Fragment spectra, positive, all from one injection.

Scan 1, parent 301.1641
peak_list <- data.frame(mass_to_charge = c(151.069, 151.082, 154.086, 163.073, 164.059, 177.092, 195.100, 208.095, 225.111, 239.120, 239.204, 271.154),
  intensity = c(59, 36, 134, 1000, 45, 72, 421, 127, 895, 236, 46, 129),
  ann = c(NA, NA, "C8H12NO2+", "C6H7N6+", NA, NA, NA, "C9H12N4O2+•", "C10H15N3O3+•", NA, NA, NA))
-> C11H21N6O4+; most likely C11H20N6O4 as [M+H]+. No structure assigned. Estimated probability 0.90. Retention 124 s.
Chance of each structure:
  COCNc1nc(N(CO)COC)nc(N(CO)COC)n1 as [M+H-H2O]+: 18%
  COCNc1nc(NC(C)=O)nc(N(COC)COC)n1 as [M+H]+: 7%
  COCN(CO)c1nc(NCO)nc(N(COC)COC)n1 as [M+H-H2O]+: 6%
  COCNc1nc(N(C)COC)nc(N(C=O)COC)n1 as [M+H]+: 4%
  something else: 65%

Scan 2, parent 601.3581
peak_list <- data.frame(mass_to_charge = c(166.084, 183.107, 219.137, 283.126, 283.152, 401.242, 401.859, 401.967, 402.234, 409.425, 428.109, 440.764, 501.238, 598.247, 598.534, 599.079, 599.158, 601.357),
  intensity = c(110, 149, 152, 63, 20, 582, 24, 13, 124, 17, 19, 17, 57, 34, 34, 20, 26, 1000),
  ann = c(NA, "C4H15N4O4+", "C14H19O2+", NA, NA, "C18H33N4O6+", NA, NA, "C17H32N5O6+", NA, NA, NA, NA, NA, NA, NA, NA, "precursor"))
-> [M+H]+ of C27H48N6O9; probably deferrioxamine E, O=C1CCC(O)=NCCCCCN(O)C(=O)CCC(O)=NCCCCCN(O)C(=O)CCC(O)=NCCCCCN1O or a near isomer. Class: Macrolactams. Estimated probability 0.78. Retention 117 s.
Chance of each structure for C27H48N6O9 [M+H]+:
  deferrioxamine E, O=C1CCC(O)=NCCCCCN(O)C(=O)CCC(O)=NCCCCCN(O)C(=O)CCC(O)=NCCCCCN1O: 43%
  O=C1CCC(=O)N(O)CCCCCNC(=O)CCC(=O)N(O)CCCCCNC(=O)CC(O)C(=O)NCCCCCN1 (in silico): 5%
  something else: 52%

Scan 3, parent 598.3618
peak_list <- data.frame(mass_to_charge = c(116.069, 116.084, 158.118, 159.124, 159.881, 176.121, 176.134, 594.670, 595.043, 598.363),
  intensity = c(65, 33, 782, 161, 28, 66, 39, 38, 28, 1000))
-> By mass alone: 158.118 C8H16NO2+, 116.069 C5H10NO2+. Retention 132 s.

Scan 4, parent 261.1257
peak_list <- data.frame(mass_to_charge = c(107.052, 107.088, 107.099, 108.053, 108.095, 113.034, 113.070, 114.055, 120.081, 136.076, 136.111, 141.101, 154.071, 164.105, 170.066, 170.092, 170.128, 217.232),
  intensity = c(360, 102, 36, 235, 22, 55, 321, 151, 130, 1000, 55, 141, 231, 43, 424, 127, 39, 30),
  ann = c(NA, NA, NA, NA, NA, "C4H5N2O2+", "C5H9N2O+", "C5H8NO2+", "C8H10N+", "C8H10NO+", NA, "C7H13N2O+", NA, "C10H14NO+", NA, NA, NA, NA))
-> Tentatively cyclo(tyrosyl-prolyl), O=C1NC(Cc2ccc(O)cc2)C(=O)N2CCCC12 or a related isomer (C14H16N2O3, [M+H]+). Estimated probability 0.65. Retention 89 s.
Chance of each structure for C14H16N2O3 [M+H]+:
  cyclo(tyrosyl-prolyl), O=C1NC(Cc2ccc(O)cc2)C(=O)N2CCCC12: 43%
  something else: 57%

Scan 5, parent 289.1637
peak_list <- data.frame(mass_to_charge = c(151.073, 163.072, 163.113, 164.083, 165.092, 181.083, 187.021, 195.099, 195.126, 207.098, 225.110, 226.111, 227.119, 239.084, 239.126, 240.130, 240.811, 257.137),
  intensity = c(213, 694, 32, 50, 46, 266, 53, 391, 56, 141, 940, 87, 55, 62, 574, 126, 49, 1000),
  ann = c(NA, "C5H11N2O4+", NA, NA, NA, "C8H11N3O2+•", NA, "C7H11N6O+", NA, "C8H11N6O+", "C8H13N6O2+", NA, NA, NA, "C9H15N6O2+", NA, NA, "C9H17N6O3+"))
-> C10H21N6O4+; most likely C10H20N6O4 as [M+H]+. No structure assigned. Class: Organooxygen compounds. Estimated probability 0.75. Retention 100 s.
Chance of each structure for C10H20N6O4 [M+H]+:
  COCNc1nc(NCOC)nc(N(CO)COC)n1: 33%
  COCN(CO)c1nc(N)nc(N(COC)COC)n1: 23%
  something else: 44%

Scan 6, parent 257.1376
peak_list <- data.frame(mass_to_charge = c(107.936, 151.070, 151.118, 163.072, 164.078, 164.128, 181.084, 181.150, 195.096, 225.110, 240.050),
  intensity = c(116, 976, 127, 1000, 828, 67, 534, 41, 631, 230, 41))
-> Losses from the precursor: CH4O to 225.110. By mass alone: 164.128 C7H18NO3+. Retention 103 s.

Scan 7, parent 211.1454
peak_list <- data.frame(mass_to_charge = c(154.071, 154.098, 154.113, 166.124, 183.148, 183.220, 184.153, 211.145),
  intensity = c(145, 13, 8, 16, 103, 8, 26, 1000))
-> The ion is C11H19N2O2+. Retention 109 s.

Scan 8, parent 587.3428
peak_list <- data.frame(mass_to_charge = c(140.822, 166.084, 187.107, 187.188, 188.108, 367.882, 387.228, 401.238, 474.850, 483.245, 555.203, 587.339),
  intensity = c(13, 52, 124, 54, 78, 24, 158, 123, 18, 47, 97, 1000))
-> Best ion formula, uncertain: C26H47N6O9+. Retention 112 s.

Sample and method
Source: Salinispora mooreana
Mass spectrometer: 6520 Quadrupole Time-of-Flight LC/MS
Preparation in this study: Cultures grown in A1 medium, extracted with ethyl acetate at day 7 and 12; LC-MS on an Agilent 6520 Q-TOF, positive ionization.
Medium: A1 medium
Setting: isolation site: Red sea
Time: day 12
Strain: CNY_646
Extract: ethyl acetate
Study: Salinispora chemotyping project
